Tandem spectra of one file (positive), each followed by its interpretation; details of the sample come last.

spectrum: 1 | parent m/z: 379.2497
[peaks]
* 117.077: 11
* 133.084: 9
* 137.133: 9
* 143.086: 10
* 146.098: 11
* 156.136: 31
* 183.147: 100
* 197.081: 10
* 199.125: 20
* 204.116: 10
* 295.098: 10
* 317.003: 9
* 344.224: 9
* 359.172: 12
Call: By mass alone: 143.086 C11H11+, 137.133 C10H17+. tR 227 s.

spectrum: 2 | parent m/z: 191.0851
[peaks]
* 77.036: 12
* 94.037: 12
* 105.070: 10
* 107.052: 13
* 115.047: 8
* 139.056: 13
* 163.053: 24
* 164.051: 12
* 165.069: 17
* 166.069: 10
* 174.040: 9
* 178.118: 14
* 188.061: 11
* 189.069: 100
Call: Neutral losses: C2H4 to 163.053. Assigned ions: 165.069 C13H9+, 163.053 C13H7+. Ion formula probably C15H11+. tR 410 s.

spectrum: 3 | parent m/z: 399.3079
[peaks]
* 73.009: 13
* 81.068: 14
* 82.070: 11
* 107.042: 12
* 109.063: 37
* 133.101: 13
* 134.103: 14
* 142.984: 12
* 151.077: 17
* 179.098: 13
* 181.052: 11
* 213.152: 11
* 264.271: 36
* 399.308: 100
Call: By mass alone: 133.101 C10H13+. tR 468 s.

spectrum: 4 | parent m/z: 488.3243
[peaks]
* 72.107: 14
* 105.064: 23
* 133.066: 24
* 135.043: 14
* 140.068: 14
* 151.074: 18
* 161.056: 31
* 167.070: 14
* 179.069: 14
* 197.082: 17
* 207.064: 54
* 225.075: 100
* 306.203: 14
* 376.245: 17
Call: By mass alone: 105.064 C3H9N2O2+. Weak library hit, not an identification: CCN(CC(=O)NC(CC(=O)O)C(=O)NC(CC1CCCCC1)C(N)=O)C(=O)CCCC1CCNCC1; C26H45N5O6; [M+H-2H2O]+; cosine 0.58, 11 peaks. tR 471 s.

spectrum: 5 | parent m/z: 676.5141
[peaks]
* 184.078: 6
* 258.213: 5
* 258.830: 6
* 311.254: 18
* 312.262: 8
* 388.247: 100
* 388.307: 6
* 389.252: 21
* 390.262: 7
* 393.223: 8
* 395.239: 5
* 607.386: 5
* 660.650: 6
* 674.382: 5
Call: Fragments: 393.223 C22H33O6+, 388.247 C23H34NO4+. Ion formula probably C40H70NO7+. tR 485 s.

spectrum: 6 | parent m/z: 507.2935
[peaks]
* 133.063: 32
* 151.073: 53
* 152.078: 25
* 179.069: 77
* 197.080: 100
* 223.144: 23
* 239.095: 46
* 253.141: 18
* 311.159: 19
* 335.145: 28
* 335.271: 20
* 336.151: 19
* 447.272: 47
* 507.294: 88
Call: Neutral losses: C2H4O2 to 447.272. tR 514 s.

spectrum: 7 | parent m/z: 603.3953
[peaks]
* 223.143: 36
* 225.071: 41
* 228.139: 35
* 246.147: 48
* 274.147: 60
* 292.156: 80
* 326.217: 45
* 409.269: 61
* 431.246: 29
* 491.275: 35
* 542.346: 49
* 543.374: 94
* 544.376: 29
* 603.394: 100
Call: Neutral losses: C2H4O2 to 543.374. tR 542 s.

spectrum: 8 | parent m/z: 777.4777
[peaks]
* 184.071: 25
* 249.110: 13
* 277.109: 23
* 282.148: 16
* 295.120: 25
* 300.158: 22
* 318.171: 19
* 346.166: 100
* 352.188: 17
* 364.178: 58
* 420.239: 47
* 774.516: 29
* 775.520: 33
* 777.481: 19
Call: Unknown. tR 621 s.

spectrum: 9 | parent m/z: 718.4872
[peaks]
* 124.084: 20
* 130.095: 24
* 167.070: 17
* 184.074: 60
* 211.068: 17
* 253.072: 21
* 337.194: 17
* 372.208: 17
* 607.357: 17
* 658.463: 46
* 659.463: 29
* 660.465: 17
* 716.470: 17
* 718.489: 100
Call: Neutral losses: C2H4O2 to 658.463. tR 630 s.

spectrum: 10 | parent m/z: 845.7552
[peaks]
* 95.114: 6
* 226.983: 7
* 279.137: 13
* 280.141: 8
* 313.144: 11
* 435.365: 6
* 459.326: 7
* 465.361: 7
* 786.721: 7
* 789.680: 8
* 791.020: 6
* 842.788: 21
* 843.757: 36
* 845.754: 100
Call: Unknown. tR 748 s.

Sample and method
Mass spectrometer: maXis
Run type: blank
Project: 3D WinCF Tubes
MassIVE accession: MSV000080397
